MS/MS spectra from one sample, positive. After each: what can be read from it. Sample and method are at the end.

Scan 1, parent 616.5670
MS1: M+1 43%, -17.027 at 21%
151.0732 = 74 | 152.0749 = 9 | 153.0920 = 13 "C9H13O2+" | 414.8404 = 3 | 417.3705 = 100 "C28H49O2+" | 418.3669 = 17 "C27H48NO2+" | 418.3836 = 15 | 419.3753 = 3 | 599.5330 = 10 | 600.5455 = 8
Annotation?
Ion formula probably C40H74NO3+. Another ion of the same compound would help confirm this. (p = 0.66). tR 440 s. Collision energy 20.

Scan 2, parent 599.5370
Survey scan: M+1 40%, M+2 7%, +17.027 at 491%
135.0772 = 4 | 139.0781 = 2 | 151.0753 = 100 "C9H11O2+" | 152.0715 = 3 | 152.0803 = 3 | 153.0890 = 13 | 175.1105 = 3 | 417.3722 = 100 "C28H49O2+" | 418.3726 = 38 | 419.3776 = 7
Best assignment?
C40H71O3+; most likely C40H70O3 as [M+H]+. No structure assigned. Another ion of the same compound would help confirm this. (p = 0.88). tR 441 s. Collision energy 20.

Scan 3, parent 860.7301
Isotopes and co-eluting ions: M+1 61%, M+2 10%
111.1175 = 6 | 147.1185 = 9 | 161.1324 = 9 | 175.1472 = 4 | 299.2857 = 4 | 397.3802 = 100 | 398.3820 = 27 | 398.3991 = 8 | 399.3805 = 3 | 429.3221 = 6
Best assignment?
Ion formula C53H98NO7+; adduct and structure open. This scan alone may not settle the call. tR 400 s. Collision energy 20.

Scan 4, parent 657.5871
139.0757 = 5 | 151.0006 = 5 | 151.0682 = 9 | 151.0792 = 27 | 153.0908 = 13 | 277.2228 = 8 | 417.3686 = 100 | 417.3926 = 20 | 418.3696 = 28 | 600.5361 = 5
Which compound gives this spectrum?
Ion formula C42H77N2O3+; adduct and structure open. Another ion of the same compound would help confirm this. tR 441 s. Collision energy 20.

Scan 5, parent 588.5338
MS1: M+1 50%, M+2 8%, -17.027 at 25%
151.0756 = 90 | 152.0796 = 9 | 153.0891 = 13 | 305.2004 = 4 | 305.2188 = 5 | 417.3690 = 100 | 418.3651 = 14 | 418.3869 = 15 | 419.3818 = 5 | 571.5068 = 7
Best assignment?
Ion formula C38H70NO3+; adduct and structure open. This scan alone may not settle the call. tR 415 s. Collision energy 20.

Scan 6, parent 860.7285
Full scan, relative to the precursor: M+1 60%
111.1179 = 7 | 119.0878 = 9 | 147.1228 = 9 | 161.1347 = 16 | 190.1453 = 9 | 257.2315 = 6 | 397.3491 = 5 | 397.3816 = 100 "C29H49+" | 398.3875 = 33 | 429.3278 = 12
Identity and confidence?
Likely CCCCCCCCCCCCCCCCCC(=O)OCC1OC(OC2CCC3(C)C(=CCC4C3CCC3(C)C(C(C)CCC(CC)C(C)C)CCC43)C2)C(O)C(O)C1O or a close isomer (C53H94O7, [M+NH4]+). This scan alone may not settle the call. (p = 0.74). tR 398 s. Collision energy 20.
Possible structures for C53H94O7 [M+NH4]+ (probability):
CCCCCCCCCCCCCCCCCC(=O)OCC1OC(OC2CCC3(C)C(=CCC4C3CCC3(C)C(C(C)CCC(CC)C(C)C)CCC43)C2)C(O)C(O)C1O, p=0.40
other, p=0.60

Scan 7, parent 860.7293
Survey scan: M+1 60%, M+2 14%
135.1192 = 11 | 147.1180 = 8 | 175.1491 = 4 "C13H19+" | 203.1821 = 4 | 243.2066 = 4 | 287.2702 = 5 | 397.3822 = 100 "C29H49+" | 398.3610 = 6 "C24H48NO3+" | 398.3854 = 32 | 429.3367 = 8 "C28H45O3+"
Best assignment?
C53H98NO7+; most likely C53H94O7 as [M+NH4]+. No structure assigned. (p = 0.95). tR 399 s. Collision energy 20.
Possible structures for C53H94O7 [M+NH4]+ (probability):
CCCCCCCCCCCCCCCCCC(=O)OCC1OC(OC2CCC3(C)C(=CCC4C3CCC3(C)C(C(C)CCC(CC)C(C)C)CCC43)C2)C(O)C(O)C1O, p=0.30
CCCCCCCCCCCCCCCCCC(=O)OC1C(CO)OC(OC2CCC3(C)C(=CCC4C3CCC3(C)C(C(C)CCC(CC)C(C)C)CCC43)C2)C(O)C1O (in silico), p=0.03
other, p=0.67

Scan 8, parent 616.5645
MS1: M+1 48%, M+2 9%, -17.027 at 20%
135.0778 = 3 | 139.0757 = 3 | 151.0745 = 72 "C9H11O2+" | 152.0776 = 7 | 153.0911 = 11 "C9H13O2+" | 175.1069 = 4 | 333.2447 = 5 | 417.3706 = 100 "C28H49O2+" | 418.3725 = 32 | 599.5429 = 7 "C40H71O3+ (NH3 lost)"
Identity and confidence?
C40H74NO3+; most likely C40H70O3 as [M+NH4]+. No structure assigned. Another ion of the same compound would help confirm this. (p = 0.74). tR 441 s. Collision energy 20.

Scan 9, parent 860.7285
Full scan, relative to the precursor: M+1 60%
127.0385 = 11 "C6H7O3+" | 135.1199 = 8 | 161.1367 = 9 | 201.1507 = 17 "C14H19N+•" | 243.2152 = 8 | 275.2471 = 7 | 288.2836 = 6 | 397.3825 = 100 "C29H49+" | 398.3834 = 42 | 429.3210 = 13 "C24H45O6+"
What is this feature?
Likely CCCCCCCCCCCCCCCCCC(=O)OCC1OC(OC2CCC3(C)C(=CCC4C3CCC3(C)C(C(C)CCC(CC)C(C)C)CCC43)C2)C(O)C(O)C1O or a close isomer (C53H94O7, [M+NH4]+). (p = 0.80). tR 398 s. Collision energy 20.
Possible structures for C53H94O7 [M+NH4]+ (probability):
CCCCCCCCCCCCCCCCCC(=O)OCC1OC(OC2CCC3(C)C(=CCC4C3CCC3(C)C(C(C)CCC(CC)C(C)C)CCC43)C2)C(O)C(O)C1O, p=0.45
other, p=0.55

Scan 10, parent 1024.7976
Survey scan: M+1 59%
131.0891 = 17 | 239.2377 = 47 "C16H31O+" | 313.2640 = 10 | 313.2797 = 10 | 337.2712 = 10 | 397.2611 = 8 | 415.2703 = 100 "C22H39O7+" | 416.2652 = 16 "C21H38NO7+" | 417.2847 = 12 "C22H41O7+" | 575.5122 = 13
Annotation?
C59H110NO12+; most likely C59H106O12 as [M+NH4]+. No structure assigned. This scan alone may not settle the call. (p = 0.91). tR 386 s. Collision energy 20.
Possible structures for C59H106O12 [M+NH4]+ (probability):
CCCCCC=CCC=CCCCCCCCC(=O)OCC(COC1OC(C(=O)O)C(O)C(O)C1OC(=O)CCCCCCCCCCCCCCC)OC(=O)CCCCCCCCCCCCCCC, p=0.30
other, p=0.70

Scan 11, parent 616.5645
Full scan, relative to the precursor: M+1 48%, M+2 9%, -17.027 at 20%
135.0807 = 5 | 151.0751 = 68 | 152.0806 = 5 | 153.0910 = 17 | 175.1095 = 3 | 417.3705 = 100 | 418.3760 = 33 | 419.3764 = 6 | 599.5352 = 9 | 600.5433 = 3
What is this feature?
Ion formula probably C40H74NO3+. Another ion of the same compound would help confirm this. tR 441 s. Collision energy 20.

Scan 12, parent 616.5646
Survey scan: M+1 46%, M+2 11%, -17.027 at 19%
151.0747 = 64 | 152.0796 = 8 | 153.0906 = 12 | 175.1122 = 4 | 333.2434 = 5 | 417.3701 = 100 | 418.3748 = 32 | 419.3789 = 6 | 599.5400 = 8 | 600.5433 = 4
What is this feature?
Ion formula probably C40H74NO3+. Another ion of the same compound would help confirm this. tR 444 s. Collision energy 20.

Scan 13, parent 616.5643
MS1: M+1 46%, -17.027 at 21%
135.0779 = 4 | 139.0731 = 5 | 151.0745 = 72 "C9H11O2+" | 152.0787 = 7 | 153.0883 = 14 | 333.2413 = 4 "C21H33O3+" | 417.3710 = 100 "C28H49O2+" | 418.3725 = 35 | 419.3800 = 4 | 599.5342 = 9
Which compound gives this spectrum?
C40H74NO3+; most likely C40H70O3 as [M+NH4]+. No structure assigned. Another ion of the same compound would help confirm this. (p = 0.75). tR 442 s. Collision energy 20.

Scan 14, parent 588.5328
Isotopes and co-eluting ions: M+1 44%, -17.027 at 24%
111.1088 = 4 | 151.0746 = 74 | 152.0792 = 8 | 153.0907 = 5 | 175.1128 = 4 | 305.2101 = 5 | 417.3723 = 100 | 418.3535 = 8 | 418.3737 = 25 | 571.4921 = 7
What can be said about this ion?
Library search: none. Ranked ion formulas (unconfirmed): C38H70NO3+ (score 0.86, explains 48%). Under C38H70NO3+: peaks explained: 417.3723 C28H49O2+, 305.2101 C19H29O3+, 153.0907 C9H13O2+, 151.0746 C9H11O2+. tR 414 s. Collision energy 20.

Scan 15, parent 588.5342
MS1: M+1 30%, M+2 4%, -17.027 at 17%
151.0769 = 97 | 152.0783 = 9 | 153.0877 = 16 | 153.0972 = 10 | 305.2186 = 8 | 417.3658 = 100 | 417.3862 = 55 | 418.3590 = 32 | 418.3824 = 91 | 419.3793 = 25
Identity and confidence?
Ion formula C38H70NO3+; adduct and structure open. This scan alone may not settle the call. Much of the strong signal is not assigned to this ion. tR 416 s. Collision energy 20.

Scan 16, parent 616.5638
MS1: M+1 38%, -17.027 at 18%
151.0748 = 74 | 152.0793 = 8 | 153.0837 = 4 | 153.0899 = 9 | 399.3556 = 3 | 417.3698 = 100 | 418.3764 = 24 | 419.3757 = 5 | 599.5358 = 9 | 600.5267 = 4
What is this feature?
Ion formula probably C40H74NO3+. Another ion of the same compound would help confirm this. tR 440 s. Collision energy 20.

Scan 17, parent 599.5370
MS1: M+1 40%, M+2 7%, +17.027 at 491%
111.1204 = 4 | 139.0732 = 5 | 151.0747 = 100 "C9H11O2+" | 152.0738 = 4 | 152.0844 = 5 | 153.0892 = 12 | 163.1389 = 5 | 403.3502 = 6 | 417.3730 = 58 "C28H49O2+" | 418.3794 = 37 "C28H50O2+•"
Best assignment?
C40H71O3+; most likely C40H70O3 as [M+H]+. No structure assigned. (p = 0.85). tR 441 s. Collision energy 20.
Possible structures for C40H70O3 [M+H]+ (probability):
CCCCCCCCCCCC(=O)Oc1cc2c(c(C)c1C)OC(C)(CCCC(C)CCCC(C)CCCC(C)C)CC2 (in silico), p=0.15
CCCCCCCCCCCC(=O)Oc1cc(C)c2c(c1C)CCC(C)(CCCC(C)CCCC(C)CCCC(C)C)O2 (in silico), p=0.05
other, p=0.80

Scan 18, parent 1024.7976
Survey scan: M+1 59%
239.2359 = 69 "C16H31O+" | 239.2459 = 21 | 313.2719 = 55 | 337.2740 = 31 "C21H37O3+" | 397.2557 = 13 | 415.2632 = 100 "C29H35O2+" | 415.2799 = 89 | 416.2512 = 21 "C17H38NO10+" | 416.2779 = 26 "C25H38NO4+" | 575.4796 = 20
Which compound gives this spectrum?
Ion formula C59H110NO12+; adduct and structure open. This scan alone may not settle the call. (p = 0.95). tR 386 s. Collision energy 20.

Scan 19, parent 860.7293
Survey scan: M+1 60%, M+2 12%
135.1209 = 6 | 136.1127 = 6 | 161.1270 = 6 | 246.2267 = 3 | 247.2405 = 5 | 397.3816 = 100 "C29H49+" | 398.3867 = 28 | 399.3984 = 4 | 411.3084 = 7 "C24H43O5+" | 429.3178 = 11
What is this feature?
C53H98NO7+; most likely C53H94O7 as [M+NH4]+. No structure assigned. (p = 0.94). tR 398 s. Collision energy 20.
Possible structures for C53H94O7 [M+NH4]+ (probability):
CCCCCCCCCCCCCCCCCC(=O)OCC1OC(OC2CCC3(C)C(=CCC4C3CCC3(C)C(C(C)CCC(CC)C(C)C)CCC43)C2)C(O)C(O)C1O, p=0.30
CCCCCCCCCCCCCCCCCC(=O)OC1C(CO)OC(OC2CCC3(C)C(=CCC4C3CCC3(C)C(C(C)CCC(CC)C(C)C)CCC43)C2)C(O)C1O (in silico), p=0.03
other, p=0.67

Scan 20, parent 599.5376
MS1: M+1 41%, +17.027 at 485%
135.0842 = 4 | 151.0755 = 100 "C9H11O2+" | 152.0752 = 6 | 153.0903 = 10 "C9H13O2+" | 165.0841 = 3 | 253.2722 = 5 | 321.2325 = 2 | 417.3709 = 97 "C28H49O2+" | 418.3792 = 24 "C28H50O2+•" | 419.3876 = 5 "C28H51O2+"
Annotation?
C40H71O3+; most likely C40H70O3 as [M+H]+. No structure assigned. (p = 0.85). tR 443 s. Collision energy 20.
Possible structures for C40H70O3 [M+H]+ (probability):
CCCCCCCCCCCC(=O)Oc1cc2c(c(C)c1C)OC(C)(CCCC(C)CCCC(C)CCCC(C)C)CC2 (in silico), p=0.15
CCCCCCCCCCCC(=O)Oc1cc(C)c2c(c1C)CCC(C)(CCCC(C)CCCC(C)CCCC(C)C)O2 (in silico), p=0.05
other, p=0.80

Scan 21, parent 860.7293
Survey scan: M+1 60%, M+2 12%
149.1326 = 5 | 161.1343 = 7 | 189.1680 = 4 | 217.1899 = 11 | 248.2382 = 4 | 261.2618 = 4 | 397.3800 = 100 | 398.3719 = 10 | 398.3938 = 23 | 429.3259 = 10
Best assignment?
Ion formula C53H98NO7+; adduct and structure open. This scan alone may not settle the call. tR 398 s. Collision energy 20.

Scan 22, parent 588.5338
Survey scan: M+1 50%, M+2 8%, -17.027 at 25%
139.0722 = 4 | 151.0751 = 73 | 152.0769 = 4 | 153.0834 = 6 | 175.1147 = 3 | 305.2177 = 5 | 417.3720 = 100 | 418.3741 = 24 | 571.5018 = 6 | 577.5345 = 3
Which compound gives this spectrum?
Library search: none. Ranked ion formulas (unconfirmed): C38H70NO3+ (score 0.38, explains 37%). tR 415 s. Collision energy 20.

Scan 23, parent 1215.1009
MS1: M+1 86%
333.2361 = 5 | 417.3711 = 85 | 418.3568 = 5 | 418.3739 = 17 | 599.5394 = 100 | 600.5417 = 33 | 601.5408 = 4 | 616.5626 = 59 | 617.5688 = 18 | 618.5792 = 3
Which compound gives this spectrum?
Ion formula probably C80H144NO6+. Another ion of the same compound would help confirm this. Much of the strong signal is not assigned to this ion. tR 442 s. Collision energy 20.

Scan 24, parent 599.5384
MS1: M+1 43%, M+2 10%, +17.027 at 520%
135.0759 = 4 | 151.0749 = 100 "C9H11O2+" | 152.0791 = 8 | 153.0893 = 14 | 189.1238 = 4 | 189.1345 = 3 | 417.3716 = 77 "C28H49O2+" | 418.3735 = 33 | 418.3931 = 7 | 419.2886 = 4
What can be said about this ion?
C40H71O3+; most likely C40H70O3 as [M+H]+. No structure assigned. Another ion of the same compound would help confirm this. (p = 0.86). tR 445 s. Collision energy 20.

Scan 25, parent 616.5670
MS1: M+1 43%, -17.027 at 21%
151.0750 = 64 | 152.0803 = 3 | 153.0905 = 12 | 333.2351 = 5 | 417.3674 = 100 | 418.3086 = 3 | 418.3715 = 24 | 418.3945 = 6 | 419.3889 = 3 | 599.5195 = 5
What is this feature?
Ion formula probably C40H74NO3+. Another ion of the same compound would help confirm this. Much of the strong signal is not assigned to this ion. tR 440 s. Collision energy 20.

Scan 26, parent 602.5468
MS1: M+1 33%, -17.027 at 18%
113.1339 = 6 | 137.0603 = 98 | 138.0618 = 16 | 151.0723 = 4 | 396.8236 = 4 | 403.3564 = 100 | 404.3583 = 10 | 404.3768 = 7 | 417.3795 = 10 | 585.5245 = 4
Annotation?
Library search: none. Ranked ion formulas (unconfirmed): C39H72NO3+ (score 0.53, explains 37%). Under C39H72NO3+: assigned ions: 585.5245 C39H69O3+, 403.3564 C27H47O2+, 137.0603 C8H9O2+. tR 433 s. Collision energy 20.

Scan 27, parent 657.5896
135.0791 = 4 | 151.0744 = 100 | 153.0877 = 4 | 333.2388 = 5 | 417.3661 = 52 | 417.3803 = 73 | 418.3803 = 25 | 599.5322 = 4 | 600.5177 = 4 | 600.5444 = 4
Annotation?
Ion formula C42H77N2O3+; adduct and structure open. Another ion of the same compound would help confirm this. tR 443 s. Collision energy 20.

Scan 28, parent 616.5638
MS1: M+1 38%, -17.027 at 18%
151.0746 = 71 "C9H11O2+" | 152.0827 = 4 | 153.0876 = 15 | 333.2421 = 8 "C21H33O3+" | 417.3720 = 100 "C28H49O2+" | 418.3764 = 31 | 419.3705 = 5 | 599.5265 = 8 | 599.5586 = 4 | 600.5392 = 5
Best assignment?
C40H74NO3+; most likely C40H70O3 as [M+NH4]+. No structure assigned. Another ion of the same compound would help confirm this. (p = 0.76). tR 440 s. Collision energy 20.

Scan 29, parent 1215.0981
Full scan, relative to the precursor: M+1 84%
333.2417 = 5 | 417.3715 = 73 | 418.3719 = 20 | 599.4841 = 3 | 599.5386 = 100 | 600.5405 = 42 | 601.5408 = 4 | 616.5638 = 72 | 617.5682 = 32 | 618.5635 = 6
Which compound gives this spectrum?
Ion formula C80H144NO6+; adduct and structure open. Another ion of the same compound would help confirm this. Much of the strong signal is not assigned to this ion. tR 444 s. Collision energy 20.

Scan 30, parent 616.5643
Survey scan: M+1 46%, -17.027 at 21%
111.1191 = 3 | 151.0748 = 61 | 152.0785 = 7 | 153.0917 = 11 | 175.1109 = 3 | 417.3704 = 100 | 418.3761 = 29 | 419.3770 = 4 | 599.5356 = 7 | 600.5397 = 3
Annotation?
Ion formula probably C40H74NO3+. Another ion of the same compound would help confirm this. tR 443 s. Collision energy 20.

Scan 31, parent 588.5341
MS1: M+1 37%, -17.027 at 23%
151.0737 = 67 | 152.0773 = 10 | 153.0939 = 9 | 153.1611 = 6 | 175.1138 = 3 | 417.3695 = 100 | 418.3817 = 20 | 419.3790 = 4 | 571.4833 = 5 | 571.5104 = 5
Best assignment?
Ion formula C38H70NO3+; adduct and structure open. This scan alone may not settle the call. tR 416 s. Collision energy 20.

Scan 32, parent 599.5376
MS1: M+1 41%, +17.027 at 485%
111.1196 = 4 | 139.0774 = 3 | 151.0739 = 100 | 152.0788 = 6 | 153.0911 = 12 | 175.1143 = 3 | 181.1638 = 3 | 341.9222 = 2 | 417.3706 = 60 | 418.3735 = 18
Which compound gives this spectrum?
Ion formula C40H71O3+; adduct and structure open. Another ion of the same compound would help confirm this. tR 442 s. Collision energy 20.

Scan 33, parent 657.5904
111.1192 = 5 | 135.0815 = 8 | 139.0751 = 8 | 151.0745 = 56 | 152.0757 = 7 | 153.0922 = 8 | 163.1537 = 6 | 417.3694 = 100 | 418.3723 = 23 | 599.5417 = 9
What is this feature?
Ion formula C42H77N2O3+; adduct and structure open. Another ion of the same compound would help confirm this. tR 444 s. Collision energy 20.

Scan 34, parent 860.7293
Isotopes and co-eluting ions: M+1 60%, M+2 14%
119.0857 = 6 "C9H11+" | 135.1191 = 5 | 147.1169 = 5 "C11H15+" | 161.1328 = 8 "C12H17+" | 175.1459 = 8 | 189.1662 = 7 | 243.2153 = 6 | 397.3818 = 100 "C29H49+" | 398.3630 = 7 "C24H48NO3+" | 398.3871 = 28
What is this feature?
C53H98NO7+; most likely C53H94O7 as [M+NH4]+. No structure assigned. Likely class: Steroids and steroid derivatives. (p = 0.94). tR 399 s. Collision energy 20.
Possible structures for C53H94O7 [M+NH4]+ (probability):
CCCCCCCCCCCCCCCCCC(=O)OCC1OC(OC2CCC3(C)C(=CCC4C3CCC3(C)C(C(C)CCC(CC)C(C)C)CCC43)C2)C(O)C(O)C1O, p=0.30
CCCCCCCCCCCCCCCCCC(=O)OC1C(CO)OC(OC2CCC3(C)C(=CCC4C3CCC3(C)C(C(C)CCC(CC)C(C)C)CCC43)C2)C(O)C1O (in silico), p=0.03
other, p=0.67

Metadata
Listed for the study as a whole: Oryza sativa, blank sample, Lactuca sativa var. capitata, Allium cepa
Instrument: Waters Xevo G2 Q-Tof
Sample metadata: organism: Prunus mume; tissue: fruit
Title: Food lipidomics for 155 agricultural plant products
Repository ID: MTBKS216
